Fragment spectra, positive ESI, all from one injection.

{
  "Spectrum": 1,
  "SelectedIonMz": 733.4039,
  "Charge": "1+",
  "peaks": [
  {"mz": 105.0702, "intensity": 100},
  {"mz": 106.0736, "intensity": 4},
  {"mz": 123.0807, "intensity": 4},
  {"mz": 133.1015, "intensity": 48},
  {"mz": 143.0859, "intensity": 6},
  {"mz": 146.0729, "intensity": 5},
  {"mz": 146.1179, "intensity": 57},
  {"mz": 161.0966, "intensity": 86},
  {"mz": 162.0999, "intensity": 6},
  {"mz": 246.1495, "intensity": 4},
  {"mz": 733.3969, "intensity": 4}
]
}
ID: By mass alone: 146.1179 C7H16NO2+, 143.0859 C11H11+, 133.1015 C10H13+, 105.0702 C8H9+. RT 5.6 min.

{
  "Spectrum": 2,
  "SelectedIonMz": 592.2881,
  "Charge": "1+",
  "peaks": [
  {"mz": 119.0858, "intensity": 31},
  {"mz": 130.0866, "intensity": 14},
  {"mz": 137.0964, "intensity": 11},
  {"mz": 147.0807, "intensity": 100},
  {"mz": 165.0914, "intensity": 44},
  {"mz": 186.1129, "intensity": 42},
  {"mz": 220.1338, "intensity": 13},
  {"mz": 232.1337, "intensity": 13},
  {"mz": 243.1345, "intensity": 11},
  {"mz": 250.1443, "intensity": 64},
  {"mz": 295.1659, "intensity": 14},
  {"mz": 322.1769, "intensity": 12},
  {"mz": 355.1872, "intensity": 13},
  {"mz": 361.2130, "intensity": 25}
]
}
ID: Formula candidates: C27H47NO11P+, score 0.51. Top candidate: [M+H]+ of C27H46NO11P. If C27H47NO11P+: main product ions: 361.2130 C18H34O5P+, 355.1872 C15H32O7P+, 322.1769 C14H29NO5P+, 295.1659 C13H28O5P+, 250.1443 C14H20NO3+, 243.1345 C9H24O5P+, 232.1337 C14H18NO2+, 220.1338 C13H18NO2+, 186.1129 C9H16NO3+, 165.0914 C10H13O2+, 147.0807 C10H11O+, 137.0964 C9H13O+, 130.0866 C6H12NO2+, 119.0858 C9H11+. RT 5.3 min.

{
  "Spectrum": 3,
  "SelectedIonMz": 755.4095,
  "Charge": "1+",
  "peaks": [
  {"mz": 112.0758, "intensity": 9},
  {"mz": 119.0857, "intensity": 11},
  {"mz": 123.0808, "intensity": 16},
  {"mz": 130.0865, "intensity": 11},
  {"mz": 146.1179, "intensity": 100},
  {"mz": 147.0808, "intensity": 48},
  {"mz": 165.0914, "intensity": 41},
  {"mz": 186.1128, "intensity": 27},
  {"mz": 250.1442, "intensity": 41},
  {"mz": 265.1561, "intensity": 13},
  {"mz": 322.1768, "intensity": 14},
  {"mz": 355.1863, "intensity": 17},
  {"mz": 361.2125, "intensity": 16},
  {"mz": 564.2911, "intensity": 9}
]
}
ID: By mass alone: 146.1179 C7H16NO2+, 130.0865 C6H12NO2+, 123.0808 C8H11O+, 119.0857 C9H11+, 112.0758 C6H10NO+. RT 5.5 min.

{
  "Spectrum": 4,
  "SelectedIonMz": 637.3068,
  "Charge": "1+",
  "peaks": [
  {"mz": 337.0243, "intensity": 8},
  {"mz": 393.0871, "intensity": 11, "ann": "C15H23O8P2+"},
  {"mz": 469.1190, "intensity": 10, "ann": "C21H27O8P2+"},
  {"mz": 525.1813, "intensity": 64, "ann": "C25H35O8P2+"},
  {"mz": 526.1849, "intensity": 12},
  {"mz": 581.2443, "intensity": 100, "ann": "C29H43O8P2+"},
  {"mz": 582.2478, "intensity": 21},
  {"mz": 637.3071, "intensity": 9, "ann": "C33H51O8P2+ precursor"}
]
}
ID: Best ion formula, uncertain: C33H51O8P2+. (p = 0.58). RT 8.3 min.
Chance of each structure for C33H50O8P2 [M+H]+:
CC(C)(C)c1ccc(OP2(=O)OCC3(CO2)COP(=O)(Oc2ccc(C(C)(C)C)cc2C(C)(C)C)OC3)c(C(C)(C)C)c1: 0.47
not listed: 0.53

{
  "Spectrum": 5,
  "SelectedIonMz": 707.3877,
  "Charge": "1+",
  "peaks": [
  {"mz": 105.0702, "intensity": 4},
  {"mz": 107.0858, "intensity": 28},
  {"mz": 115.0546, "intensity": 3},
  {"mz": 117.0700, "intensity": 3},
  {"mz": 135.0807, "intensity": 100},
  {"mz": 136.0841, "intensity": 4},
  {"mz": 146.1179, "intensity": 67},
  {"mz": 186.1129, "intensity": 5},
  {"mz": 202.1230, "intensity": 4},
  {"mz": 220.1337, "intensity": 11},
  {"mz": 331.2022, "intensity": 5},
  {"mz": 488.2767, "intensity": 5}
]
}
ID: By mass alone: 146.1179 C7H16NO2+, 135.0807 C9H11O+, 107.0858 C8H11+. RT 5.8 min.

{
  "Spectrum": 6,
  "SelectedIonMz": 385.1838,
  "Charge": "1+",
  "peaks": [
  {"mz": 123.0420, "intensity": 55, "ann": "C5H8NaO2+"},
  {"mz": 137.0577, "intensity": 41, "ann": "C6H10NaO2+"},
  {"mz": 138.0655, "intensity": 12},
  {"mz": 164.0813, "intensity": 9},
  {"mz": 179.0687, "intensity": 10, "ann": "C8H12NaO3+"},
  {"mz": 179.1047, "intensity": 9, "ann": "C9H16NaO2+"},
  {"mz": 181.0840, "intensity": 27, "ann": "C8H14NaO3+"},
  {"mz": 183.0634, "intensity": 29, "ann": "C7H12NaO4+"},
  {"mz": 197.0787, "intensity": 15, "ann": "C8H14NaO4+"},
  {"mz": 237.1104, "intensity": 10, "ann": "C11H18NaO4+"},
  {"mz": 253.1054, "intensity": 9, "ann": "C11H18NaO5+"},
  {"mz": 255.1208, "intensity": 100, "ann": "C11H20NaO5+"},
  {"mz": 311.1475, "intensity": 10},
  {"mz": 385.1851, "intensity": 54, "ann": "C17H30NaO8+ precursor"}
]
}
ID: Best ion formula, uncertain: C17H30NaO8+. (p = 0.60). RT 10.5 min.

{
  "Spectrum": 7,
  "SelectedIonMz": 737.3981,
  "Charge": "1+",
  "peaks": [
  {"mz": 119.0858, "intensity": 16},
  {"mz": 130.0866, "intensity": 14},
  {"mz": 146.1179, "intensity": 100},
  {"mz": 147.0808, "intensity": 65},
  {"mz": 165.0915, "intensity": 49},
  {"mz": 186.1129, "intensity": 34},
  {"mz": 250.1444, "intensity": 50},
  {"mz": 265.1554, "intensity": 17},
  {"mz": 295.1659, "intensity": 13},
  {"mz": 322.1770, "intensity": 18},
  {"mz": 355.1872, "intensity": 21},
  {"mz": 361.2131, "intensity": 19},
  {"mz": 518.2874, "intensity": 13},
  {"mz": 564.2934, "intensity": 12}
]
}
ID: By mass alone: 146.1179 C7H16NO2+, 130.0866 C6H12NO2+, 119.0858 C9H11+. RT 5.3 min.

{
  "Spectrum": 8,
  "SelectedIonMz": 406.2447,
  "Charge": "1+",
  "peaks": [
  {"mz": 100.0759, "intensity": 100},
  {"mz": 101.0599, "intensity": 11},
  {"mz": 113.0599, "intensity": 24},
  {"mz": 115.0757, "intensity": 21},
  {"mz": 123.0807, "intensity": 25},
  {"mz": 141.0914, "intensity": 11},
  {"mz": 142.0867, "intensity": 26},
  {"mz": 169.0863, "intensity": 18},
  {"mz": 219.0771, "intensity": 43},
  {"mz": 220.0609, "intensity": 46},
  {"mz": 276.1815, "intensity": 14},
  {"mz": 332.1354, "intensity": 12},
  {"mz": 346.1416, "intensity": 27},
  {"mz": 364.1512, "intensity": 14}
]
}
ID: By mass alone: 142.0867 C7H12NO2+, 141.0914 C8H13O2+, 123.0807 C8H11O+, 115.0757 C6H11O2+, 113.0599 C6H9O2+, 101.0599 C5H9O2+, 100.0759 C5H10NO+. RT 6.4 min.

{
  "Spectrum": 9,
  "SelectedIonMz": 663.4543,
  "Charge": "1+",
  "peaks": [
  {"mz": 123.0420, "intensity": 4},
  {"mz": 439.2046, "intensity": 14, "ann": "C26H32O4P+"},
  {"mz": 495.2672, "intensity": 100, "ann": "C30H40O4P+"},
  {"mz": 496.2706, "intensity": 18},
  {"mz": 551.3301, "intensity": 61, "ann": "C34H48O4P+"},
  {"mz": 552.3336, "intensity": 12},
  {"mz": 607.3917, "intensity": 11, "ann": "C38H56O4P+"},
  {"mz": 608.3969, "intensity": 4}
]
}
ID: [M+H]+ of C42H63O4P, probably Tris(2,4-di-tert-butylphenyl)phosphate, CC(C)(C)c1ccc(OP(=O)(Oc2ccc(C(C)(C)C)cc2C(C)(C)C)Oc2ccc(C(C)(C)C)cc2C(C)(C)C)c(C(C)(C)C)c1. Likely class: Organic phosphoric acids and derivatives. (p = 0.82). RT 8.5 min.
Chance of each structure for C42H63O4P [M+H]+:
Tris(2,4-di-tert-butylphenyl)phosphate, CC(C)(C)c1ccc(OP(=O)(Oc2ccc(C(C)(C)C)cc2C(C)(C)C)Oc2ccc(C(C)(C)C)cc2C(C)(C)C)c(C(C)(C)C)c1: 0.82
not listed: 0.18

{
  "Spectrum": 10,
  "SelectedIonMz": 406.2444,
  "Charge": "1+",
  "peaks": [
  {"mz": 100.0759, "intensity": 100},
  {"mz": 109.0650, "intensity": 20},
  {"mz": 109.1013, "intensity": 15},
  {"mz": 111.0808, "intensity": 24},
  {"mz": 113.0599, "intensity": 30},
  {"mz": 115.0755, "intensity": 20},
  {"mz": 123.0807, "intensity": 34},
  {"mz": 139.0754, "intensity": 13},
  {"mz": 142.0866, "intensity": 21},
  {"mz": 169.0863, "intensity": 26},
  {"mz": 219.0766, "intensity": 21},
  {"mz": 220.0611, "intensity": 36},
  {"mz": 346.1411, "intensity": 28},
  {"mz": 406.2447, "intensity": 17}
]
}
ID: By mass alone: 142.0866 C7H12NO2+, 123.0807 C8H11O+, 115.0755 C6H11O2+, 113.0599 C6H9O2+, 111.0808 C7H11O+, 109.1013 C8H13+, 109.0650 C7H9O+, 100.0759 C5H10NO+. RT 6.8 min.

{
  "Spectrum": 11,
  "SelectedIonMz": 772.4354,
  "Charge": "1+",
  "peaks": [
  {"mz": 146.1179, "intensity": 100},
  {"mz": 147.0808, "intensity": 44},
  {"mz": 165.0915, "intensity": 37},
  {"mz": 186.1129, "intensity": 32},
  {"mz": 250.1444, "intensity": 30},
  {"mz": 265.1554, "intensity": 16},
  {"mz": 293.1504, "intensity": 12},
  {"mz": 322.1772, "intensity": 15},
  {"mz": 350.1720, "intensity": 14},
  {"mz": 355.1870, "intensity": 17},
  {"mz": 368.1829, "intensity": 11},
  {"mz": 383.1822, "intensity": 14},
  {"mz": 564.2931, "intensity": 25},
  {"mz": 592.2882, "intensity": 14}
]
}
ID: By mass alone: 146.1179 C7H16NO2+. RT 5.4 min.

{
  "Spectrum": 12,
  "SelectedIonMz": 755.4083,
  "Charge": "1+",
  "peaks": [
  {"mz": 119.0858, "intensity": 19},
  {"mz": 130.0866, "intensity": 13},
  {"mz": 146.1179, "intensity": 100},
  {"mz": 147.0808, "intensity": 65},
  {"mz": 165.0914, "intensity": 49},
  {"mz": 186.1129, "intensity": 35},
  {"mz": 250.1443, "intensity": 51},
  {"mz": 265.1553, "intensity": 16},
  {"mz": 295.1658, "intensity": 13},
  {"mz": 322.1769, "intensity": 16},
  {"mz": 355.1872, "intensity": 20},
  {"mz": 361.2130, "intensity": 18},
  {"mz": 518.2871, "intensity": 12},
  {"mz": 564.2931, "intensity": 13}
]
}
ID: By mass alone: 146.1179 C7H16NO2+, 130.0866 C6H12NO2+, 119.0858 C9H11+. RT 5.3 min.

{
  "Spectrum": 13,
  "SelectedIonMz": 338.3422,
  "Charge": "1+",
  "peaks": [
  {"mz": 100.0760, "intensity": 16, "ann": "C5H10NO+"},
  {"mz": 109.1015, "intensity": 27, "ann": "C8H13+"},
  {"mz": 111.1171, "intensity": 34, "ann": "C8H15+"},
  {"mz": 114.0916, "intensity": 24, "ann": "C6H12NO+"},
  {"mz": 121.1015, "intensity": 28, "ann": "C9H13+"},
  {"mz": 123.1171, "intensity": 18, "ann": "C9H15+"},
  {"mz": 128.1073, "intensity": 15, "ann": "C7H14NO+"},
  {"mz": 135.1171, "intensity": 36, "ann": "C10H15+"},
  {"mz": 142.1229, "intensity": 13, "ann": "C8H16NO+"},
  {"mz": 149.1329, "intensity": 31, "ann": "C11H17+"},
  {"mz": 163.1487, "intensity": 20, "ann": "C12H19+"},
  {"mz": 303.3052, "intensity": 58, "ann": "C22H39+"},
  {"mz": 321.3158, "intensity": 60, "ann": "C22H41O+"},
  {"mz": 338.3425, "intensity": 100, "ann": "C22H44NO+ precursor"}
]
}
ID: Likely formula C22H43NO ([M+H]+, ion C22H44NO+). Likely class: Fatty Acyls. (p = 0.97). RT 8.9 min.

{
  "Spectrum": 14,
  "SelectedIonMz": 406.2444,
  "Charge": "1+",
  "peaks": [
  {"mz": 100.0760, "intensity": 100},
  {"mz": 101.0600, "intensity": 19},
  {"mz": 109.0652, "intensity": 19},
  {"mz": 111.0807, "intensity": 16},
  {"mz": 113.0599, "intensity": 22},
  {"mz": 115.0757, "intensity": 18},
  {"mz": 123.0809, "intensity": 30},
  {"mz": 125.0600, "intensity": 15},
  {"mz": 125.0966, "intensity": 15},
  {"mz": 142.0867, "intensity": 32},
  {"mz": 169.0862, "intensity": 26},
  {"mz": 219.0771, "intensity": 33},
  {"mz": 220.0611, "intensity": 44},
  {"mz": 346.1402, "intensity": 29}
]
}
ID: By mass alone: 142.0867 C7H12NO2+, 125.0966 C8H13O+, 125.0600 C7H9O2+, 123.0809 C8H11O+, 115.0757 C6H11O2+, 113.0599 C6H9O2+, 111.0807 C7H11O+, 109.0652 C7H9O+, 101.0600 C5H9O2+, 100.0760 C5H10NO+. RT 6.7 min.

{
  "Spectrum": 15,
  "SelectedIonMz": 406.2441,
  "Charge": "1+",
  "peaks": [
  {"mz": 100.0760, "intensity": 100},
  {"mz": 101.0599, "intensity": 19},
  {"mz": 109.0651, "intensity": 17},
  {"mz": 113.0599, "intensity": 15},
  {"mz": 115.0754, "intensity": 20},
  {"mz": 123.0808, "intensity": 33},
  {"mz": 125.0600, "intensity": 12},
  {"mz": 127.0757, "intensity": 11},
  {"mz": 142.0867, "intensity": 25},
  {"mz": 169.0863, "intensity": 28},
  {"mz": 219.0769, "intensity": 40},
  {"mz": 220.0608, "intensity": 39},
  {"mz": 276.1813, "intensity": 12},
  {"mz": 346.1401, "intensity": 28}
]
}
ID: By mass alone: 142.0867 C7H12NO2+, 127.0757 C7H11O2+, 125.0600 C7H9O2+, 123.0808 C8H11O+, 115.0754 C6H11O2+, 113.0599 C6H9O2+, 109.0651 C7H9O+, 101.0599 C5H9O2+, 100.0760 C5H10NO+. RT 6.7 min.

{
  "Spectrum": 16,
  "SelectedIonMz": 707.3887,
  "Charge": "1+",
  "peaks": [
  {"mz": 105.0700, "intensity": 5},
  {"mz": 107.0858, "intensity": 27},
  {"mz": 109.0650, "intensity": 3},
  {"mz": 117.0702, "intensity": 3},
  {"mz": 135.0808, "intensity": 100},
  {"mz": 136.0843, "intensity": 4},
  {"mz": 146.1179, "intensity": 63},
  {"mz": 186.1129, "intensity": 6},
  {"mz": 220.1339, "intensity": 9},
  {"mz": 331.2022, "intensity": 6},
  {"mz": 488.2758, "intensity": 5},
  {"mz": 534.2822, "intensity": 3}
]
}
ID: By mass alone: 146.1179 C7H16NO2+, 135.0808 C9H11O+, 107.0858 C8H11+. RT 5.7 min.

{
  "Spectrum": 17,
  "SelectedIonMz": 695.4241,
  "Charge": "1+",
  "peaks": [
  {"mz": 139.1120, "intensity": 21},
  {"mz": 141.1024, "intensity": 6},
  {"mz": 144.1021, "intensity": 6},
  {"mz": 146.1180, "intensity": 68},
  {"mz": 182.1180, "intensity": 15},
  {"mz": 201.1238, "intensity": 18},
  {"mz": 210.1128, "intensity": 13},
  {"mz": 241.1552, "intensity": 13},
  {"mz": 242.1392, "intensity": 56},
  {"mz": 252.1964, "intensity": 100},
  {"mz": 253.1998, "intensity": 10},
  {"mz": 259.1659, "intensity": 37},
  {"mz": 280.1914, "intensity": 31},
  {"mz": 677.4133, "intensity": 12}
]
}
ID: Neutral losses: H2O to 677.4133. By mass alone: 146.1180 C7H16NO2+, 144.1021 C7H14NO2+, 141.1024 C7H13N2O+, 139.1120 C9H15O+. RT 5.2 min.

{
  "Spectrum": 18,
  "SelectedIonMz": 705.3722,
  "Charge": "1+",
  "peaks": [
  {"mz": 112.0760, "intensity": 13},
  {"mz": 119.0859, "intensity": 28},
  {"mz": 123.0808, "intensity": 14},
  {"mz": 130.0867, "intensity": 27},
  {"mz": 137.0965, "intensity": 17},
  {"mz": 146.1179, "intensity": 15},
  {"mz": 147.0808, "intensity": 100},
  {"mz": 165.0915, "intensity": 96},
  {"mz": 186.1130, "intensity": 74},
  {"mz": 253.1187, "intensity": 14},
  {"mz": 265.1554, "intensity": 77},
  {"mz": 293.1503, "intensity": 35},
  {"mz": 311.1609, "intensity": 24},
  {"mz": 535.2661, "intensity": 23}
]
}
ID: By mass alone: 146.1179 C7H16NO2+, 137.0965 C9H13O+, 130.0867 C6H12NO2+, 123.0808 C8H11O+, 119.0859 C9H11+, 112.0760 C6H10NO+. RT 5.3 min.

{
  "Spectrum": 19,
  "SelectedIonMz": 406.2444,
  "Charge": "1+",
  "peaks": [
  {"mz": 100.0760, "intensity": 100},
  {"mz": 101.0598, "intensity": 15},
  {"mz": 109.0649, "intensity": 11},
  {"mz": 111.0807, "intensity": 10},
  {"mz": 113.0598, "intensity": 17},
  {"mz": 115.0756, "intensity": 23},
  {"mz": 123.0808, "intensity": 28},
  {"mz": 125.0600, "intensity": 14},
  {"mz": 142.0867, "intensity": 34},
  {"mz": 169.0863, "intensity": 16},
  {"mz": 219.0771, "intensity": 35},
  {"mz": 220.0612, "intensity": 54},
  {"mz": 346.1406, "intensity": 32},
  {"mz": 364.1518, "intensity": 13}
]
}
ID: By mass alone: 142.0867 C7H12NO2+, 125.0600 C7H9O2+, 123.0808 C8H11O+, 115.0756 C6H11O2+, 113.0598 C6H9O2+, 111.0807 C7H11O+, 109.0649 C7H9O+, 101.0598 C5H9O2+, 100.0760 C5H10NO+. RT 6.6 min.

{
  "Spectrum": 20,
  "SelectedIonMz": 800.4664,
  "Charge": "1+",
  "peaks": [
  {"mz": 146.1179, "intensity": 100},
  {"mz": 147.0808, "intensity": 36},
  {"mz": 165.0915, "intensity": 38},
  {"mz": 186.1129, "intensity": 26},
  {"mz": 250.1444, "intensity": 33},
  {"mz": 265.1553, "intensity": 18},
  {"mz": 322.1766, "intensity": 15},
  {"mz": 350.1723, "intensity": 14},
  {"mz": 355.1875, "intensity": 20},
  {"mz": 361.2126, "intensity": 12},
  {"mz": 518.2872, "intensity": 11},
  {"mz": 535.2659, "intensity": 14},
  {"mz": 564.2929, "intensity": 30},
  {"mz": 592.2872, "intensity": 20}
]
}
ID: By mass alone: 146.1179 C7H16NO2+. RT 5.3 min.

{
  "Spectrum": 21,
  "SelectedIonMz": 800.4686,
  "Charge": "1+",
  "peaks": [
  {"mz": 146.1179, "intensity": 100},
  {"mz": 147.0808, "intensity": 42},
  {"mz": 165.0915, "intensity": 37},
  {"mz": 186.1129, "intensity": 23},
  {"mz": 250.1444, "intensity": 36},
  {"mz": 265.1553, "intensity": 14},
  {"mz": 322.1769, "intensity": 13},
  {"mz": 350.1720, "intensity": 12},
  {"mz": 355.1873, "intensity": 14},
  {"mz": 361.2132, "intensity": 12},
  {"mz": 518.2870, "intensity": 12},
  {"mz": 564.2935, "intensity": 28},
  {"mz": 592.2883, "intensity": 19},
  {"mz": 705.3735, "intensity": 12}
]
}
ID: By mass alone: 146.1179 C7H16NO2+. RT 5.3 min.

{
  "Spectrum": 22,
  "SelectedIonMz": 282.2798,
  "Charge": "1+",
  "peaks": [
  {"mz": 107.0859, "intensity": 12, "ann": "C8H11+"},
  {"mz": 109.1015, "intensity": 24, "ann": "C8H13+"},
  {"mz": 111.0807, "intensity": 17, "ann": "C7H11O+"},
  {"mz": 111.1172, "intensity": 25, "ann": "C8H15+"},
  {"mz": 114.0917, "intensity": 14, "ann": "C6H12NO+"},
  {"mz": 121.1015, "intensity": 24, "ann": "C9H13+"},
  {"mz": 123.0807, "intensity": 13, "ann": "C8H11O+"},
  {"mz": 128.1073, "intensity": 13, "ann": "C7H14NO+"},
  {"mz": 135.1172, "intensity": 26, "ann": "C10H15+"},
  {"mz": 149.1329, "intensity": 26, "ann": "C11H17+"},
  {"mz": 163.1487, "intensity": 16},
  {"mz": 247.2428, "intensity": 54, "ann": "C18H31+"},
  {"mz": 265.2533, "intensity": 44, "ann": "C18H33O+"},
  {"mz": 282.2799, "intensity": 100, "ann": "C18H36NO+ precursor"}
]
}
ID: Tentatively the lipid FA 18:1 amide (C18H35NO, [M+H]+). (p = 0.52). RT 8.2 min.

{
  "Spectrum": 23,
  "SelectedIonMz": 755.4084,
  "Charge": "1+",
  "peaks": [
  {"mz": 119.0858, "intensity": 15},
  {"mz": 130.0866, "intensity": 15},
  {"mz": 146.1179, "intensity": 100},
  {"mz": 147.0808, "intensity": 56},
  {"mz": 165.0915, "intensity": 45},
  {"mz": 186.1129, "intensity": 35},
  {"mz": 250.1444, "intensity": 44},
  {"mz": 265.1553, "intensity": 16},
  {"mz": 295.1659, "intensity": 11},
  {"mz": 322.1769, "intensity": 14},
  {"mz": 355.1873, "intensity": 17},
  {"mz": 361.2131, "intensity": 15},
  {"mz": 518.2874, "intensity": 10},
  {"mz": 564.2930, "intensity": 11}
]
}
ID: By mass alone: 146.1179 C7H16NO2+, 130.0866 C6H12NO2+, 119.0858 C9H11+. RT 5.4 min.

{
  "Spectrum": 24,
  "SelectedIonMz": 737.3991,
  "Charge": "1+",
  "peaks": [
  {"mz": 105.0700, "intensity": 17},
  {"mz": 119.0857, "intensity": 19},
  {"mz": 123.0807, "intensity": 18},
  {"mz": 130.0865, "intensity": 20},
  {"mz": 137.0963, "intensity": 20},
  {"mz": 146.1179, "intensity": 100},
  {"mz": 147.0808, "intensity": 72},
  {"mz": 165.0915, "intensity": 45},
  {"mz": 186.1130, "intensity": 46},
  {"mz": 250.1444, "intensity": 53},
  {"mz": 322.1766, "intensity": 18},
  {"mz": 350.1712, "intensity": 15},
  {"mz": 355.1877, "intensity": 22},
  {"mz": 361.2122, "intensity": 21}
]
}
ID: By mass alone: 146.1179 C7H16NO2+, 137.0963 C9H13O+, 130.0865 C6H12NO2+, 123.0807 C8H11O+, 119.0857 C9H11+, 105.0700 C8H9+. RT 5.5 min.

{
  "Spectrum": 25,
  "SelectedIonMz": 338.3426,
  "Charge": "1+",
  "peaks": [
  {"mz": 107.0858, "intensity": 21, "ann": "C8H11+"},
  {"mz": 109.1014, "intensity": 44, "ann": "C8H13+"},
  {"mz": 111.0808, "intensity": 28, "ann": "C7H11O+"},
  {"mz": 111.1172, "intensity": 36, "ann": "C8H15+"},
  {"mz": 121.1015, "intensity": 35, "ann": "C9H13+"},
  {"mz": 123.0808, "intensity": 29, "ann": "C8H11O+"},
  {"mz": 123.1171, "intensity": 34, "ann": "C9H15+"},
  {"mz": 135.1172, "intensity": 37, "ann": "C10H15+"},
  {"mz": 149.1330, "intensity": 30, "ann": "C11H17+"},
  {"mz": 163.1485, "intensity": 24, "ann": "C12H19+"},
  {"mz": 209.0790, "intensity": 62},
  {"mz": 303.3053, "intensity": 76, "ann": "C22H39+"},
  {"mz": 321.3159, "intensity": 53, "ann": "C22H41O+"},
  {"mz": 338.3424, "intensity": 100, "ann": "C22H44NO+ precursor"}
]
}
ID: Tentatively the lipid FA 22:1 amide (C22H43NO, [M+H]+). (p = 0.58). RT 8.2 min.

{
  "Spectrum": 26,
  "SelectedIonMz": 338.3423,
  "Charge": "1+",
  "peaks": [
  {"mz": 109.1015, "intensity": 35, "ann": "C8H13+"},
  {"mz": 111.0807, "intensity": 19, "ann": "C7H11O+"},
  {"mz": 111.1172, "intensity": 39, "ann": "C8H15+"},
  {"mz": 114.0918, "intensity": 25, "ann": "C6H12NO+"},
  {"mz": 121.1015, "intensity": 33, "ann": "C9H13+"},
  {"mz": 123.1174, "intensity": 24, "ann": "C9H15+"},
  {"mz": 125.0965, "intensity": 21, "ann": "C8H13O+"},
  {"mz": 128.1071, "intensity": 18, "ann": "C7H14NO+"},
  {"mz": 135.1172, "intensity": 47, "ann": "C10H15+"},
  {"mz": 149.1329, "intensity": 35, "ann": "C11H17+"},
  {"mz": 209.0789, "intensity": 53},
  {"mz": 303.3054, "intensity": 66, "ann": "C22H39+"},
  {"mz": 321.3160, "intensity": 62, "ann": "C22H41O+"},
  {"mz": 338.3427, "intensity": 100, "ann": "C22H44NO+ precursor"}
]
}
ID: Tentatively the lipid FA 22:1 amide (C22H43NO, [M+H]+). (p = 0.59). RT 8.4 min.

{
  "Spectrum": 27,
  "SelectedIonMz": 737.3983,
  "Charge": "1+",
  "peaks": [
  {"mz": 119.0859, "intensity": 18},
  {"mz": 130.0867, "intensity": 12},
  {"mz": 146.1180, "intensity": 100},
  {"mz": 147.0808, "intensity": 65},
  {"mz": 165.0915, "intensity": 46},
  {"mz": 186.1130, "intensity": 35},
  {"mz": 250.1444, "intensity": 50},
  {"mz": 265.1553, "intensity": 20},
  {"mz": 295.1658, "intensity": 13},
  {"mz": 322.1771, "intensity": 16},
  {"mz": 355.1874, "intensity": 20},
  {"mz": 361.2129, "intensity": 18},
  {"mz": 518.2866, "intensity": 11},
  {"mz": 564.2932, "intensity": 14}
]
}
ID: Formula candidates: C34H62N2O13P+, score 0.10. By mass alone: 146.1180 C7H16NO2+, 130.0867 C6H12NO2+, 119.0859 C9H11+. RT 5.4 min.

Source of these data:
Organism or sample type: Streptomyces sp.
Acquired on: Q Exactive
Preparation in this study: Strains grown 14 days at 28 C on solid ISP-2 in 96-deep-well plates, extracted with methanol by sonication, dried, redissolved in 50% methanol. Kinetex C18 UHPLC, Q Exactive, positive mode DDA.
Run details: time: 14 days; method: C18 reversed phase, positive mode DDA, Q Exactive; material: culture extract; medium: ISP-2 agar; extract: methanol
Dataset: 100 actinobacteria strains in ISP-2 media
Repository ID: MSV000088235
